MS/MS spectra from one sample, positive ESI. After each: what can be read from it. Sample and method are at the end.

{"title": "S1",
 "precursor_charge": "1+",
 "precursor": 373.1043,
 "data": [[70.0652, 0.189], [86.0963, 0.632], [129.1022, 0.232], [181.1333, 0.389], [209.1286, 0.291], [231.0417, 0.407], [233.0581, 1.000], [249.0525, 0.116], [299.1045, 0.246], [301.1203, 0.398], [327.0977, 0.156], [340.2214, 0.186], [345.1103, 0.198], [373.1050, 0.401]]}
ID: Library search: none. No formula scored well. Mass differences fit CO to 345.1103, C2H2O3 to 299.1045. Small ions: 129.1022 C6H13N2O+, 86.0963 C5H12N+, 70.0652 C4H8N+. Often a marker: 86.0963 (leucine or isoleucine immonium), 70.0652 (proline immonium); isomers are possible. Observed at 9.7 min.

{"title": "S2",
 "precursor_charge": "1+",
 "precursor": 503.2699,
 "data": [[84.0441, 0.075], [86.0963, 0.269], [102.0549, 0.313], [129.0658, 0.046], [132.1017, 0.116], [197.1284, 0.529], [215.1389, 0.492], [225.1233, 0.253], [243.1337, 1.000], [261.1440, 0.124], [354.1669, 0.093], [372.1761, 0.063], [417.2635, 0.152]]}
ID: Fragments: 243.1337 C11H19N2O4+, 225.1233 C11H17N2O3+, 215.1389 C10H19N2O3+, 197.1284 C10H17N2O2+, 102.0549 C4H8NO2+, 86.0963 C5H12N+. [M+H]+ of C22H38N4O9; a weak lead is CC(C)CC(N)C(=O)NC(CCC(=O)O)C(=O)NC(CCC(=O)O)C(=O)NC(CC(C)C)C(=O)O or something close to it. Confidence 0.52. Observed at 9.8 min.
Possible structures for C22H38N4O9 [M+H]+ (probability): 17% CC(C)CC(N)C(=O)NC(CCC(=O)O)C(=O)NC(CCC(=O)O)C(=O)NC(CC(C)C)C(=O)O; 83% something else

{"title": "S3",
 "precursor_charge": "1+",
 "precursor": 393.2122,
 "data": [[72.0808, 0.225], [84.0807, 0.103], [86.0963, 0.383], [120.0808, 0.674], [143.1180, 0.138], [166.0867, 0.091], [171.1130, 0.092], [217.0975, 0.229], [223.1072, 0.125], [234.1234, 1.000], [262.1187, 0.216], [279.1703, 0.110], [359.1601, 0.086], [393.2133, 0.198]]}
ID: Assigned ions: 234.1234 C12H16N3O2+, 120.0808 C8H10N+, 86.0963 C5H12N+. [M+H]+ of C19H28N4O5; a weak lead is Asn-Phe-Leu, CC(C)CC(NC(=O)C(Cc1ccccc1)NC(=O)C(N)CC(N)=O)C(=O)O or something close to it. Likely class: Polypeptides. Confidence 0.52. Observed at 9.9 min.
Possible structures for C19H28N4O5 [M+H]+ (probability): 32% Asn-Phe-Leu, CC(C)CC(NC(=O)C(Cc1ccccc1)NC(=O)C(N)CC(N)=O)C(=O)O; 9% Asn-Phe-Ile, CCC(C)C(NC(=O)C(Cc1ccccc1)NC(=O)C(N)CC(N)=O)C(=O)O; 59% something else

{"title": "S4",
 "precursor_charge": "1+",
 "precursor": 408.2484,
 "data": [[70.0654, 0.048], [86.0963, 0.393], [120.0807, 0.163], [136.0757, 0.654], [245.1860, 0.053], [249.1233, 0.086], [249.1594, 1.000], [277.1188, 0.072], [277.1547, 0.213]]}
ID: [M+H]+ of C21H33N3O5; a weak lead is Neurotensin 11-13, CCC(C)C(NC(=O)C(N)Cc1ccc(O)cc1)C(=O)NC(CC(C)C)C(=O)O or something close to it. Confidence 0.52. Observed at 10.1 min.
Possible structures for C21H33N3O5 [M+H]+ (probability): 7% Tyr-Leu-Leu, CC(C)CC(NC(=O)C(CC(C)C)NC(=O)C(N)Cc1ccc(O)cc1)C(=O)O; 4% Neurotensin 11-13, CCC(C)C(NC(=O)C(N)Cc1ccc(O)cc1)C(=O)NC(CC(C)C)C(=O)O; 89% something else

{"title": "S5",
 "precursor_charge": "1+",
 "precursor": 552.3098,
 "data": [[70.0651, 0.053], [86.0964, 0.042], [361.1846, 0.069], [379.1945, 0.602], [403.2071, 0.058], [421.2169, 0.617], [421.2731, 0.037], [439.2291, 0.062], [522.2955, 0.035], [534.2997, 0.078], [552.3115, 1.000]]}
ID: Ion C23H43N7NaO7+, likely [M+Na]+ of C23H43N7O7; structure open. Another ion of the same compound would help confirm this. Confidence 0.76. Observed at 10.1 min.

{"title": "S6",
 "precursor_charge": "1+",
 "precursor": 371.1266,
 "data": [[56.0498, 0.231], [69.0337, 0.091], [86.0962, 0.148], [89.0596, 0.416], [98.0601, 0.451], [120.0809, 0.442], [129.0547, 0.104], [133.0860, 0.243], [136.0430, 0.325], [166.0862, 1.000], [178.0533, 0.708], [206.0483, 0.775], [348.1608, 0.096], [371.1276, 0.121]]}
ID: Tentative composition C16H23N2O6S+. Confidence 0.82. Observed at 10.1 min.

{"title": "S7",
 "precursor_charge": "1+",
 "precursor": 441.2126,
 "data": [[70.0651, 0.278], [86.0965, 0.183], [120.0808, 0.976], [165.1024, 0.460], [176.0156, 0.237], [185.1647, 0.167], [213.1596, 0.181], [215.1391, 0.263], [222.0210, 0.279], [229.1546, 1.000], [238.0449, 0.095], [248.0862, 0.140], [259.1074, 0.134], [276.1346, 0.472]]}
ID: Likely Phe-Gln-Phe, NC(=O)CCC(NC(=O)C(N)Cc1ccccc1)C(=O)NC(Cc1ccccc1)C(=O)O or a close isomer (C23H28N4O5, [M+H]+). Confidence 0.71. Observed at 10.1 min.
Possible structures for C23H28N4O5 [M+H]+ (probability): 71% Phe-Gln-Phe, NC(=O)CCC(NC(=O)C(N)Cc1ccccc1)C(=O)NC(Cc1ccccc1)C(=O)O; 29% something else

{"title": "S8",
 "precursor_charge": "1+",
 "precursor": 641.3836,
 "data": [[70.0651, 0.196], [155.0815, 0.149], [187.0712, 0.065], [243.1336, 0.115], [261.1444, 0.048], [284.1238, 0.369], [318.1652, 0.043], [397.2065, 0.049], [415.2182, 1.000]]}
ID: Peaks explained: 415.2182 C18H31N4O7+, 284.1238 C12H18N3O5+, 155.0815 C7H11N2O2+, 70.0651 C4H8N+. Ion C30H53N6O9+, likely [M+H]+ of C30H52N6O9; structure open. Confidence 0.89. Observed at 10.2 min.

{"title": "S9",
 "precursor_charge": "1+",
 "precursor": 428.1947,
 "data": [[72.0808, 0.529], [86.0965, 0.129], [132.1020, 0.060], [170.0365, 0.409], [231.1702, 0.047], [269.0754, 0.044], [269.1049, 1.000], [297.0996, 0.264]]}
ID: Peaks explained: 269.1049 C13H18ClN2O2+, 72.0808 C4H10N+. Tentative composition C20H31ClN3O5+. Confidence 0.86. Observed at 10.3 min.
Possible structures for C20H30ClN3O5 [M+H]+ (probability): 5% CC(C)CC(NC(=O)C(Cc1ccc(O)c(Cl)c1)NC(=O)C(N)C(C)C)C(=O)O (in silico); 4% CCC(C)C(NC(=O)C(Cc1ccc(O)c(Cl)c1)NC(=O)C(N)C(C)C)C(=O)O (in silico); 3% CCC(C)C(NC(=O)C(NC(=O)C(N)Cc1ccc(O)c(Cl)c1)C(C)C)C(=O)O (in silico); 88% something else

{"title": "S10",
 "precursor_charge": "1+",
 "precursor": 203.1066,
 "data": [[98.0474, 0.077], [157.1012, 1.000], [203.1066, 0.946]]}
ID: Tentative composition C13H15O2+. Confidence 0.83. Observed at 10.3 min.

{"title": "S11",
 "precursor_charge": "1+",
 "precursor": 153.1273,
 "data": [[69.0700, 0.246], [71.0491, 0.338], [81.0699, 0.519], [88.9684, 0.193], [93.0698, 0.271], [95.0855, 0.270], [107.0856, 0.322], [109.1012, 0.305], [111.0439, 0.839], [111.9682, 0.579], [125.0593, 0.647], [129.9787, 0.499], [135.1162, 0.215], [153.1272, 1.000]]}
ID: Main product ions: 109.1012 C8H13+, 107.0856 C8H11+, 95.0855 C7H11+, 93.0698 C7H9+, 81.0699 C6H9+, 71.0491 C4H7O+. Composition C10H17O+; not identified further. Observed at 10.5 min.

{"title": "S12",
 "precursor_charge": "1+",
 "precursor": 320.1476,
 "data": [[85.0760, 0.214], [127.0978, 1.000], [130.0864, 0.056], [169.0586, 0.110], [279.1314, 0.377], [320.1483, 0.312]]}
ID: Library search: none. No formula scored well. Small ions: 130.0864 C6H12NO2+, 127.0978 C5H11N4+, 85.0760 C4H9N2+. Observed at 10.5 min.

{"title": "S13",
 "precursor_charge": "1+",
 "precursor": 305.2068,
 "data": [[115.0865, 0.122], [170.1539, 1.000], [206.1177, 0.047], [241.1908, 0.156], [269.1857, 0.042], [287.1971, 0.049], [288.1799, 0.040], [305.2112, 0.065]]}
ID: Assigned ions: 287.1971 C14H27N2O4+, 269.1857 C14H25N2O3+, 241.1908 C13H25N2O2+, 206.1177 C12H16NO2+, 170.1539 C10H20NO+, 115.0865 C5H11N2O+. [M+H]+ of C14H28N2O5; best candidate, uncertain: CCCCCCCC(=O)NCCN(CC(=O)O)C(O)CO. Confidence 0.60. Observed at 10.6 min.
Possible structures for C14H28N2O5 [M+H]+ (probability): 60% CCCCCCCC(=O)NCCN(CC(=O)O)C(O)CO; 40% something else

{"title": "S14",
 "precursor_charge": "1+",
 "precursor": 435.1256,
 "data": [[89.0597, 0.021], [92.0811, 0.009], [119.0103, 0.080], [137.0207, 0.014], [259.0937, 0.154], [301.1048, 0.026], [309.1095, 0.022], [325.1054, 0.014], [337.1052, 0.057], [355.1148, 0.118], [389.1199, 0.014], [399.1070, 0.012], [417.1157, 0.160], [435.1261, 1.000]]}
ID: Ion C19H24NaO10+, likely [M+Na]+ of C19H24O10; structure open. Confidence 0.74. Observed at 10.7 min.

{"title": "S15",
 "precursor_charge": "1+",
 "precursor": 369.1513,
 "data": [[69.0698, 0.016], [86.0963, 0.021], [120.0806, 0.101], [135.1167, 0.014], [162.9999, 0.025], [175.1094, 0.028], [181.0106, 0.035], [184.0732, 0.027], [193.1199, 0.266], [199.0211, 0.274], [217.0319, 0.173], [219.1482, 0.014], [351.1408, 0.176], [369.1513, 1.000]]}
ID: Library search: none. No formula scored well. Mass differences fit H2O to 351.1408, C6H8O6 to 193.1199. Small ions: 120.0806 C8H10N+, 86.0963 C5H12N+, 69.0698 C5H9+. Often a marker: 120.0806 (phenylalanine immonium); isomers are possible. Observed at 10.7 min.

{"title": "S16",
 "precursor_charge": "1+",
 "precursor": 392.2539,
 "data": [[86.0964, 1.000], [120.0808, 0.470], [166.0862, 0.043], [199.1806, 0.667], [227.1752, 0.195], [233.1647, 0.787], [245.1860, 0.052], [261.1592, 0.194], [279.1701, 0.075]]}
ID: [M+H]+ of C21H33N3O4; a weak lead is Leu-Ile-Phe, CCC(C)C(NC(=O)C(N)CC(C)C)C(=O)NC(Cc1ccccc1)C(=O)O or something close to it. Likely class: Polypeptides. Confidence 0.52. Observed at 10.8 min.
Possible structures for C21H33N3O4 [M+H]+ (probability): 14% Leu-Leu-Phe, CC(C)CC(N)C(=O)NC(CC(C)C)C(=O)NC(Cc1ccccc1)C(=O)O; 5% Ile-Leu-Phe, CCC(C)C(N)C(=O)NC(CC(C)C)C(=O)NC(Cc1ccccc1)C(=O)O; 4% Ile-Ile-Phe, CCC(C)C(N)C(=O)NC(C(=O)NC(Cc1ccccc1)C(=O)O)C(C)CC; 3% Leu-Ile-Phe, CCC(C)C(NC(=O)C(N)CC(C)C)C(=O)NC(Cc1ccccc1)C(=O)O; 74% something else

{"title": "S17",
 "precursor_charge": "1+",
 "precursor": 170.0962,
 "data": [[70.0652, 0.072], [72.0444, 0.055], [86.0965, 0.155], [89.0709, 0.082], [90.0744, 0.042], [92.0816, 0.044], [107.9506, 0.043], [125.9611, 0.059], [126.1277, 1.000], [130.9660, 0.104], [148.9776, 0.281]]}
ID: Tentative composition C12H12N+. The call may need more than this one scan. Much of the strong signal is not assigned to this ion. Observed at 10.9 min.

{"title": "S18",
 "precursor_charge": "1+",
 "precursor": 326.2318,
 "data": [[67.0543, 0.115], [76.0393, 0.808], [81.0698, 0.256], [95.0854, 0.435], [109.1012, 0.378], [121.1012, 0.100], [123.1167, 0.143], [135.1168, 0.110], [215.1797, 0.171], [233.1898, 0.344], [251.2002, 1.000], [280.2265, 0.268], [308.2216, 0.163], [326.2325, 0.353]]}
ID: Fragment formulas: 251.2002 C16H27O2+, 95.0854 C7H11+, 76.0393 C2H6NO2+. Tentatively the lipid FA 16:2;O amide of glycine (C18H31NO4, [M+H]+). Confidence 0.70. Observed at 10.9 min.

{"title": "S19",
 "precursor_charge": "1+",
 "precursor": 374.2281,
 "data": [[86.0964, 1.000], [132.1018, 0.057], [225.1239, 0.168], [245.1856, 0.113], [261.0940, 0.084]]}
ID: [M+H]+ of C17H31N3O6; a weak lead is CC(C)CC(NC(=O)C(CC(C)C)NC(=O)CCC(N)C(=O)O)C(=O)O or something close to it. Confidence 0.51. Observed at 10.9 min.
Possible structures for C17H31N3O6 [M+H]+ (probability): 41% CC(C)CC(NC(=O)C(CC(C)C)NC(=O)CCC(N)C(=O)O)C(=O)O; 4% CCCCC(NC(=O)C(CC(C)C)NC(=O)CCC(N)C(=O)O)C(=O)O; 55% something else

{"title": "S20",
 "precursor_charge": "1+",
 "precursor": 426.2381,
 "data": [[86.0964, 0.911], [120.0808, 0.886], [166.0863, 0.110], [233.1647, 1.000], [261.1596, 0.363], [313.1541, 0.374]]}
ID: Peaks explained: 233.1647 C14H21N2O+, 120.0808 C8H10N+, 86.0964 C5H12N+. [M+H]+ of C24H31N3O4; a weak lead is Leu-Phe-Phe, CC(C)CC(N)C(=O)NC(Cc1ccccc1)C(=O)NC(Cc1ccccc1)C(=O)O or something close to it. Confidence 0.53. Observed at 11.0 min.
Possible structures for C24H31N3O4 [M+H]+ (probability): 25% Phe-Leu-Phe, CC(C)CC(NC(=O)C(N)Cc1ccccc1)C(=O)NC(Cc1ccccc1)C(=O)O; 14% Leu-Phe-Phe, CC(C)CC(N)C(=O)NC(Cc1ccccc1)C(=O)NC(Cc1ccccc1)C(=O)O; 4% Phe-Phe-Leu, CC(C)CC(NC(=O)C(Cc1ccccc1)NC(=O)C(N)Cc1ccccc1)C(=O)O; 3% Phe-Ile-Phe, CCC(C)C(NC(=O)C(N)Cc1ccccc1)C(=O)NC(Cc1ccccc1)C(=O)O; 54% something else

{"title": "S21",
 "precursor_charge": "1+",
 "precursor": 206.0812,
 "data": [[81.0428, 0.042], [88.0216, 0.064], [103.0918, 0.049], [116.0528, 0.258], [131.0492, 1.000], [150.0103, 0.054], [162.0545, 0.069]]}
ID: Peaks explained: 162.0545 C9H8NO2+, 131.0492 C9H7O+. Tentative composition C11H12NO3+. Confidence 0.82. Observed at 11.0 min.

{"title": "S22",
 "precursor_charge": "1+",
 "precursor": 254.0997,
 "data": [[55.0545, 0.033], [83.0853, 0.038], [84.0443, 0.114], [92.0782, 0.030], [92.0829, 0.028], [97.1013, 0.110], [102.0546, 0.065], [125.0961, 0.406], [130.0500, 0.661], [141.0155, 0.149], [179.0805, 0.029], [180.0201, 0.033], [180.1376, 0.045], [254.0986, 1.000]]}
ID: Fragment formulas: 141.0155 C4H6NaO4+, 130.0500 C5H8NO3+, 125.0961 C8H13O+, 102.0546 C4H8NO2+, 97.1013 C7H13+, 84.0443 C4H6NO+. Tentative composition C10H17NNaO5+. Confidence 0.67. Observed at 11.0 min.
Possible structures for C10H17NO5 [M+Na]+ (probability): 15% Glu-C5:0, CCCCC(=O)NC(CCC(=O)O)C(=O)O (in silico); 85% something else

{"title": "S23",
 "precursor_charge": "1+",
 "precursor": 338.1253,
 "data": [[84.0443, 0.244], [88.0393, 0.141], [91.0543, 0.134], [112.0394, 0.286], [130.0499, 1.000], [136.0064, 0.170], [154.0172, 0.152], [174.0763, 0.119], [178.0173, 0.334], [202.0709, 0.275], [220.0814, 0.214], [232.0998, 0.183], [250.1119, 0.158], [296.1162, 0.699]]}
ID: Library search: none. Tentative formulas, best first: C13H24NO7S+ 0.36. Small ions: 130.0499 C5H8NO3+, 112.0394 C5H6NO2+, 84.0443 C4H6NO+. Often a marker: 84.0443 (glutamate or glutamine fragment); isomers are possible. Observed at 11.0 min.

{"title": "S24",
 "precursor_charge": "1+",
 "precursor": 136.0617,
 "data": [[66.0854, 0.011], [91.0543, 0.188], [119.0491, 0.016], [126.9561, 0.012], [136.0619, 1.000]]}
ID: Tentative composition C5H6N5+. Observed at 11.0 min.

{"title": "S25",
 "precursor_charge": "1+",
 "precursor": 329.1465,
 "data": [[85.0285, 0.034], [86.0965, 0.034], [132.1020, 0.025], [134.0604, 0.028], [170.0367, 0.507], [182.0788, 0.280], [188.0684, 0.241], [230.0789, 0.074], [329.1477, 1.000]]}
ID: Tentative composition C16H22N2NaO4+. Another ion of the same compound would help confirm this. Confidence 0.90. Observed at 11.2 min.

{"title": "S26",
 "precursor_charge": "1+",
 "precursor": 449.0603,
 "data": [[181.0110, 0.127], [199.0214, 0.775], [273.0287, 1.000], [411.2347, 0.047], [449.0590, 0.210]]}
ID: Main product ions: 273.0287 C13H11ClNaO3+, 199.0214 C6H8NaO6+, 181.0110 C6H6NaO5+. Tentative composition C19H19ClNaO9+. Confidence 0.73. Observed at 11.5 min.

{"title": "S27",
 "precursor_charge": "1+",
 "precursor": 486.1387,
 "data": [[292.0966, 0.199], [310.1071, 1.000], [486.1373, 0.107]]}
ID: Fragment formulas: 310.1071 C18H16NO4+, 292.0966 C18H14NO3+. Tentative composition C24H24NO10+. Confidence 0.85. Observed at 11.6 min.

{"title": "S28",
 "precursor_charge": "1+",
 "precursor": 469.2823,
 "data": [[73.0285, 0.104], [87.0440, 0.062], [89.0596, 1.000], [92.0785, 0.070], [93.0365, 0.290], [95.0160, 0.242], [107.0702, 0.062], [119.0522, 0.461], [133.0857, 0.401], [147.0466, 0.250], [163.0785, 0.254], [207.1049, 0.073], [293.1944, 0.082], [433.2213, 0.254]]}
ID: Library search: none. Tentative formulas, best first: C22H45O8S+ 0.11. Small ions: 133.0857 C6H13O3+, 89.0596 C4H9O2+, 73.0285 C3H5O2+. Often a marker: 133.0857 (polyethylene glycol unit), 89.0596 (polyethylene glycol unit); isomers are possible. Observed at 11.8 min.

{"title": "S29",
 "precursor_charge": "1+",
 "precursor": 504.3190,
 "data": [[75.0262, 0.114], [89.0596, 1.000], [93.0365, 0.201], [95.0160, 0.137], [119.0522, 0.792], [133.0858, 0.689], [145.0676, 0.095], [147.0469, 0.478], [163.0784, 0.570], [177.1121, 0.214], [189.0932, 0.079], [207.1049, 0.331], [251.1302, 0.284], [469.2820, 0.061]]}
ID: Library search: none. No formula scored well. Small ions: 133.0858 C6H13O3+, 89.0596 C4H9O2+. Often a marker: 133.0858 (polyethylene glycol unit), 89.0596 (polyethylene glycol unit); isomers are possible. Observed at 11.8 min.

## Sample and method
Sample origin: Homo sapiens
This injection: material: vaginal fluid; method: LC-MS/MS positive, data-dependent MS2 setting IE0
Study: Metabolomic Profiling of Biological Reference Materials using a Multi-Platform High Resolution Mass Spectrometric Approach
